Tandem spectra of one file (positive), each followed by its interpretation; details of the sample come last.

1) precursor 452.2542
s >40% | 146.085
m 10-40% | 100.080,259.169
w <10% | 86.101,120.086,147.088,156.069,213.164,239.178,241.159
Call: Tentative composition C20H38NO10+. The call may need more than this one scan. Much of the strong signal is not assigned to this ion. Elutes at 3.6 min.

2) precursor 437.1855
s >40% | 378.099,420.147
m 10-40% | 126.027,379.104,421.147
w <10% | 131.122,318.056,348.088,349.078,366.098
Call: Ranked ion formulas (unconfirmed): C23H25N4O5+ 0.23. Elutes at 4.1 min.

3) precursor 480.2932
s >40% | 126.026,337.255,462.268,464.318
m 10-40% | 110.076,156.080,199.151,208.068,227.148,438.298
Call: Tentative composition C26H42NO7+. The call may need more than this one scan. Elutes at 4.1 min.

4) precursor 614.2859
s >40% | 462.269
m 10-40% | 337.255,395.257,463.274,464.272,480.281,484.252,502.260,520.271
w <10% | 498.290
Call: Tentatively 3-Sulfocholyltaurine, CC(CCC(=O)NCCS(=O)(=O)O)C1CCC2C3C(O)CC4CC(OS(=O)(=O)O)CCC4(C)C3CC(O)C12C or a related isomer (C26H45NO10S2, [M+NH4]+). The selected precursor is its M+1 isotope peak. Elutes at 4.1 min.

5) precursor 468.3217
s >40% | 110.075,156.081 [C11H10N+]
m 10-40% | 344.174,345.184,466.293
w <10% | 111.081,157.083,180.106,199.183 [C11H23N2O+],422.301
Call: Tentatively CCC=CCC=CCC=CCC=CCC=CCCCCCC(=O)NC(Cc1ncc[nH]1)C(=O)O or a related isomer (C28H41N3O3, [M+H]+). A better scan would help confirm this. Elutes at 4.2 min.
Candidates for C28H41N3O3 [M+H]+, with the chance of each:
- CCC=CCC=CCC=CCC=CCC=CCCCCCC(=O)NC(Cc1ncc[nH]1)C(=O)O 0.18
- other 0.82

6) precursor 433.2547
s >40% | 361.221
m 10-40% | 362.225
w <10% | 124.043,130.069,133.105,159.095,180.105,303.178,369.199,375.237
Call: Ranked ion formulas (unconfirmed): C24H37N2O3S+ 0.15. Elutes at 4.3 min.

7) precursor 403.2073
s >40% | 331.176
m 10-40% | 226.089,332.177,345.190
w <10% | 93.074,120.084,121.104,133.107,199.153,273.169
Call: Tentative composition C21H32NaO6+. This ion alone may not settle the call. Much of the strong signal is not assigned to this ion. Elutes at 4.3 min.

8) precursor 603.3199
s >40% | 313.179 [C15H25N2O5+]
m 10-40% | 116.075,200.096,227.107 [C15H15O2+],263.143,314.182,341.173 [C16H25N2O6+]
w <10% | 180.106,257.167 [C16H21N2O+],295.167 [C15H23N2O4+]
Call: Tentative composition C34H43N4O6+. A better scan would help confirm this. Elutes at 4.6 min.

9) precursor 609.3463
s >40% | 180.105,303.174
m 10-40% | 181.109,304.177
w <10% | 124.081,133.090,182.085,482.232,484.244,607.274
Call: Tentative composition C40H46N2NaO2+. This ion alone may not settle the call. Much of the strong signal is not assigned to this ion. Elutes at 4.7 min.

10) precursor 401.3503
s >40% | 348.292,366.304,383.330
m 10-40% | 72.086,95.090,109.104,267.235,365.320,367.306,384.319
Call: No confident match or formula. Elutes at 4.7 min.

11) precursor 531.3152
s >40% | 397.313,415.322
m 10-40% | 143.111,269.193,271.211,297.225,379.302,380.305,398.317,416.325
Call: Tentative composition C27H48O8P+. A better scan would help confirm this. Elutes at 4.7 min.

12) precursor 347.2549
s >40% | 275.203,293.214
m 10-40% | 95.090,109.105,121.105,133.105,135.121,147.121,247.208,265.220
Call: Unknown. Elutes at 4.8 min.

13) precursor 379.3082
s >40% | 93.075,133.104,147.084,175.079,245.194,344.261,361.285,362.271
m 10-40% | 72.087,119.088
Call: No annotation. Elutes at 5.0 min.

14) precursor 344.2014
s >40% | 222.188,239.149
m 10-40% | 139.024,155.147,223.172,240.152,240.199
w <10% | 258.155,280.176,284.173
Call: Ranked ion formulas (unconfirmed): C16H30N3O3S+ 0.15. Elutes at 5.3 min.

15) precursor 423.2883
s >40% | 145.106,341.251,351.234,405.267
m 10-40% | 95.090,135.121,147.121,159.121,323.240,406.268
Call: Not annotated. Elutes at 5.3 min.

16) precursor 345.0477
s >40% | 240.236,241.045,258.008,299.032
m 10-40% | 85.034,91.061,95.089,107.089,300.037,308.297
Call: Unassigned. Elutes at 5.4 min.

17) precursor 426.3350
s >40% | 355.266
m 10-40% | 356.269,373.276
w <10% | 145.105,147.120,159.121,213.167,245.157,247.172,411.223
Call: Ranked ion formulas (unconfirmed): C23H44N3O4+ 0.15; C28H44NO2+ 0.13. Elutes at 5.4 min.

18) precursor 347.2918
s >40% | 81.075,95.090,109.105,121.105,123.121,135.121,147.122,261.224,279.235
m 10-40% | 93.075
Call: Unknown. Elutes at 5.5 min.

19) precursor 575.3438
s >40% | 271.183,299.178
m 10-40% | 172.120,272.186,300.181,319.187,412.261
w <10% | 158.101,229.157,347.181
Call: No annotation. Elutes at 6.0 min.

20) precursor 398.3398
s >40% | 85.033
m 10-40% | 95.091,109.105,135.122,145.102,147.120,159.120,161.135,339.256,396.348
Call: No annotation. Elutes at 6.5 min.

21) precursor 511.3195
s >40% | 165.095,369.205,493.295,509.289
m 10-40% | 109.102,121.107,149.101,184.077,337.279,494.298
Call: Unknown. Elutes at 6.5 min.

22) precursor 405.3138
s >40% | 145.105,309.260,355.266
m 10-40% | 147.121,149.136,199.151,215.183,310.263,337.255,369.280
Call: Tentative composition C27H42NaO+. This ion alone may not settle the call. Much of the strong signal is not assigned to this ion. Elutes at 6.8 min.

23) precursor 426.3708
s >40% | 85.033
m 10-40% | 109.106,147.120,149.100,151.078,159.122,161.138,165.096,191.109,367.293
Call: Unknown. Elutes at 7.0 min.

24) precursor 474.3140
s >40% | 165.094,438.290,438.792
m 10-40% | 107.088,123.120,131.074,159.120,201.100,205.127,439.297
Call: Unassigned. Elutes at 7.1 min.

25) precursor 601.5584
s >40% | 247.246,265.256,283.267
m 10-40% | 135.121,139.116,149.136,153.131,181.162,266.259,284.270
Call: Ranked ion formulas (unconfirmed): C40H73O3+ 0.57. Top candidate: [M+H]+ of C40H72O3. If C40H73O3+: peaks explained: 283.267 C18H35O2+, 265.256 C18H33O+, 247.246 C18H31+. Elutes at 7.3 min.

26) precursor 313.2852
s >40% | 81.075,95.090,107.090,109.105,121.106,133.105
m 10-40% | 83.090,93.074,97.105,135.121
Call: Tentative composition C18H37N2O2+. A better scan would help confirm this. Much of the strong signal is not assigned to this ion. Elutes at 7.7 min.

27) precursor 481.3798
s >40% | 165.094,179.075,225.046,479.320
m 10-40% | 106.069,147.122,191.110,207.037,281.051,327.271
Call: Likely siloxane background ion. A better scan would help confirm this. Elutes at 7.9 min.

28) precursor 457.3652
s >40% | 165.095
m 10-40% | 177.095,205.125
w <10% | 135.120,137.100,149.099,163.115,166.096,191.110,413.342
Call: Tentative composition C30H49O3+. A better scan would help confirm this. Much of the strong signal is not assigned to this ion. Elutes at 8.1 min.

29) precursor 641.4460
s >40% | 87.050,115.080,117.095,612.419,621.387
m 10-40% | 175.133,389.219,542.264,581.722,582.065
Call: No annotation. Elutes at 8.3 min.

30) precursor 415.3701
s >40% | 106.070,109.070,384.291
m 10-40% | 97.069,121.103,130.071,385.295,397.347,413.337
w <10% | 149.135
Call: Not annotated. Elutes at 8.3 min.

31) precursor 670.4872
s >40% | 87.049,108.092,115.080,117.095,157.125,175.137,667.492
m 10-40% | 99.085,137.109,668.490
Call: No confident match or formula. Elutes at 8.4 min.

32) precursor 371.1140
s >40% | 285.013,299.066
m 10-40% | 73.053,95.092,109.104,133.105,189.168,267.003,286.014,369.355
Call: No confident match or formula. Elutes at 8.5 min.

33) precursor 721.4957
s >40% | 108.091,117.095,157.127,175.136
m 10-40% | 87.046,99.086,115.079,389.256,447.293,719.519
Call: No confident match or formula. Elutes at 8.6 min.

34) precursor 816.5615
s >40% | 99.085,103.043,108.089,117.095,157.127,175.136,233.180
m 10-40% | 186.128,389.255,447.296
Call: Tentative composition C47H79NO8P+. A better scan would help confirm this. Elutes at 8.7 min.

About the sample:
Source: Mus musculus
Mass spectrometer: impact
Sample: material: feces; latitude and longitude as deposited: 32.84 N, 117.26 W; extract: 50% methanol; health: healthy; method: LC-MS C18 positive ESI, maXis Impact; infection phase: post; time: day 3 post-infection; treatment: uninfected control
